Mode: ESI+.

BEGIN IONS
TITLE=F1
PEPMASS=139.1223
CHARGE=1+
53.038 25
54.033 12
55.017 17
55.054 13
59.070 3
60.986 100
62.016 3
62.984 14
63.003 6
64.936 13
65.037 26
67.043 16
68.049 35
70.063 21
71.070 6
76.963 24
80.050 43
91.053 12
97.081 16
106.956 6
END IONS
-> C8H15N2+; most likely C8H14N2 as [M+H]+. No structure assigned. Some main peaks are unassigned, so the spectrum may be mixed. Observed at 1.2 min.

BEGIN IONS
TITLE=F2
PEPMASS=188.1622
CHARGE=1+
55.018 4 C3H3O+
55.054 100 C4H7+
56.057 9
57.034 3
57.042 9
58.063 9
59.048 28 C3H7O+
60.080 11 C3H10N+
61.010 2
63.999 10
69.046 37
71.060 67
72.068 2
73.028 5 C3H5O2+
77.039 7 C6H5+
81.046 2
83.021 7
84.081 4
85.026 6
91.060 3
101.085 6
107.041 7
111.055 3
113.907 6
116.050 5
END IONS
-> C10H22NO2+; most likely C10H22NO2 as [M]+. No structure assigned. A better scan would help confirm this. (p = 0.83). Observed at 0.6 min.
Structure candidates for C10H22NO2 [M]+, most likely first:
  CCOC(=O)CCCC[N+](C)(C)C (in silico) 0.17
  not listed 0.83

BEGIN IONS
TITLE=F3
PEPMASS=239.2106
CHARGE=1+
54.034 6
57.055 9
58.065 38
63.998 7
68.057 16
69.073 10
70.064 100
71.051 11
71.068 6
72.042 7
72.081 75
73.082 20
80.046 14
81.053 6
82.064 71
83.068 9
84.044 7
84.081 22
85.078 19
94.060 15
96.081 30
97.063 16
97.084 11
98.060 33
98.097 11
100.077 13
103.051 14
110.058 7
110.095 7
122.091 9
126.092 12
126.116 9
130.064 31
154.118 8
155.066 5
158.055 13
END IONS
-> Fragments with one fitting formula: 98.097 C6H12N+, 96.081 C6H10N+, 84.081 C5H10N+, 72.081 C4H10N+, 70.064 C4H8N+, 58.065 C3H8N+, 54.034 C3H4N+. Commonly read as 84.081 (lysine or pipecolate immonium), 70.064 (proline immonium), though other structures fit. Formula candidates: C14H27N2O+ (score 0.50, explains 65%). Observed at 1.2 min.

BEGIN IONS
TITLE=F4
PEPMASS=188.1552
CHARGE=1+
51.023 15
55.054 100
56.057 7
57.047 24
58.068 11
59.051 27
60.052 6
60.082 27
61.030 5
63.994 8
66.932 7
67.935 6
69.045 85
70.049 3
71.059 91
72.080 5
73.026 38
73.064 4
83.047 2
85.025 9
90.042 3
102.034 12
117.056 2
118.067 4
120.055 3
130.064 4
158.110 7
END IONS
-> No annotation. Observed at 0.6 min.

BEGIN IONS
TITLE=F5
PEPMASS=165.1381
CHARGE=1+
53.039 24 C4H5+
54.040 8
55.054 10 C4H7+
56.049 3
57.936 3
58.065 12 C3H8N+
59.068 6
60.984 7
62.930 3
66.047 7
67.041 12
67.054 4 C5H7+
68.048 4 C4H6N+
70.065 4
72.079 22 C4H10N+
72.937 8
73.085 4
77.038 6 C6H5+
78.029 4
79.034 3
79.054 5 C6H7+
80.050 100 C5H6N+
81.048 10
89.909 4
90.903 5
91.056 3
93.057 5
94.068 7
95.070 6
96.080 3
108.081 4 C7H10N+
111.091 5 C6H11N2+
132.082 3
END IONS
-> C10H17N2+; most likely C10H16N2 as [M+H]+. No structure assigned. (p = 0.84). Observed at 0.5 min.

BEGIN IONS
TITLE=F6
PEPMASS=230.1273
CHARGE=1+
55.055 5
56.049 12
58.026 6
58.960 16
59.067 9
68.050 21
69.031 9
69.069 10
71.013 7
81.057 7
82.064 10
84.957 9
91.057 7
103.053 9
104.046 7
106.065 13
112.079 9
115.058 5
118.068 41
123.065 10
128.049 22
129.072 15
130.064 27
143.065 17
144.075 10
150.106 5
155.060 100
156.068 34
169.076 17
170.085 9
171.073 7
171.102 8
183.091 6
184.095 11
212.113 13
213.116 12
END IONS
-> Fragments with one fitting formula: 128.049 C9H6N+, 69.069 C5H9+, 68.050 C4H6N+, 56.049 C3H6N+. Observed at 0.7 min.

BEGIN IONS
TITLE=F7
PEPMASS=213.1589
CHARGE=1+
55.041 26
55.054 33 C4H7+
56.047 10
57.045 19 C2H5N2+
58.065 8 C3H8N+
58.959 10
70.065 25 C4H8N+
71.048 38 C4H7O+
80.049 20 C5H6N+
81.055 11
82.062 9
83.048 11 C5H7O+
83.071 50
84.080 25 C5H10N+
90.977 16
93.040 16
96.054 10
96.081 50 C6H10N+
96.924 18
98.064 13
99.054 11 C4H7N2O+
106.064 10 C7H8N+
111.091 28 C6H11N2+
113.069 20
114.080 12
115.086 15 C5H11N2O+
118.920 11
123.093 20 C7H11N2+
126.090 15 C7H12NO+
134.895 9
137.107 100 C8H13N2+
140.106 11 C8H14NO+
144.078 16
151.126 15
156.062 15
196.095 10
END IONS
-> Ion formula probably C11H21N2O2+. (p = 0.59). Observed at 0.7 min.

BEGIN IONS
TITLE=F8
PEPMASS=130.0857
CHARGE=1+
53.941 6
54.948 8
55.933 38
56.050 17 C3H6N+
56.940 11
57.059 30
58.065 100 C3H8N+
59.011 28
62.989 2
70.943 6
76.019 4
77.039 9 C6H5+
91.053 18
101.907 3
105.068 3
END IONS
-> C6H12NO2+; most likely C6H11NO2 as [M+H]+. No structure assigned. A better scan would help confirm this. (p = 0.79). Observed at 0.4 min.

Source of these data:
Study organism: Marine sponges, algae and tunicates
Study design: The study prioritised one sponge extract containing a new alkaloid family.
Method: UPLC-QTOF MS/MS, Agilent 6545
Material: marine sponge n-BuOH extract
Extract: n-BuOH partition of EtOH extract
Data set: Marine Specimens Lab
